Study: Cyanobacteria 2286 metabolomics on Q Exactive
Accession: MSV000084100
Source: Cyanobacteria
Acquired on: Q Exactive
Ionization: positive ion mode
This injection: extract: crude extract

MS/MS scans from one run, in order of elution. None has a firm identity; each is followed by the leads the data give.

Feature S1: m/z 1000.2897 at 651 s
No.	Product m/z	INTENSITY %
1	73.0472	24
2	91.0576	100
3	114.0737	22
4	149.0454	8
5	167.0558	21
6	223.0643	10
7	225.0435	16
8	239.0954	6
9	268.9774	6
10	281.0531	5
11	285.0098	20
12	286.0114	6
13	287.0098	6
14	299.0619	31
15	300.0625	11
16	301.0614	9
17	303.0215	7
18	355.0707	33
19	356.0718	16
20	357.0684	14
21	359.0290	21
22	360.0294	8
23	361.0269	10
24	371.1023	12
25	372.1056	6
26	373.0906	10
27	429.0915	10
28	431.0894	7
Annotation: Likely siloxane background ion.

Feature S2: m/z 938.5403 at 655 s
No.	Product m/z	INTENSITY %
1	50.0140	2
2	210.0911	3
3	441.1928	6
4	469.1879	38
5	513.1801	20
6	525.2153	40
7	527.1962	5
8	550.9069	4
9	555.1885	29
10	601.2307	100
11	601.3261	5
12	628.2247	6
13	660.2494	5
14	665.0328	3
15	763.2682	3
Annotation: Likely siloxane background ion. This scan alone may not settle the call.

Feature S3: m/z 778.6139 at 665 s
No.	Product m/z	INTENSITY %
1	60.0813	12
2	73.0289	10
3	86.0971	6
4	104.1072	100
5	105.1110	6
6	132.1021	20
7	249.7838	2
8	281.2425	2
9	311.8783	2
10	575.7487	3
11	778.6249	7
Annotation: Low-mass fragments fit 104.1072 C5H14NO+, 86.0971 C5H12N+, 73.0289 C3H5O2+, 60.0813 C3H10N+.

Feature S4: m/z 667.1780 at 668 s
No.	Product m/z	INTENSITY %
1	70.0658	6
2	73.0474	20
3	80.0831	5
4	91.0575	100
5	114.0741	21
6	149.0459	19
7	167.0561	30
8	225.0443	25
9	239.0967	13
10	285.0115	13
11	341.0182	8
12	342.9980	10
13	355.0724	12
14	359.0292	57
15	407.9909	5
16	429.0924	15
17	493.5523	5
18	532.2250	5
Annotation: Likely siloxane background ion.

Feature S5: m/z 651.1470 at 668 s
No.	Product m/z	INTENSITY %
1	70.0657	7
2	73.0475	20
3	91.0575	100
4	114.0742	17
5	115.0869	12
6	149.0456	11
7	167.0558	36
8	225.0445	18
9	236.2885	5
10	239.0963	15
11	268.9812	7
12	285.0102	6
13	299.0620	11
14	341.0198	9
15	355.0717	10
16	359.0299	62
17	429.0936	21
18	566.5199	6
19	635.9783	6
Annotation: Likely siloxane background ion.
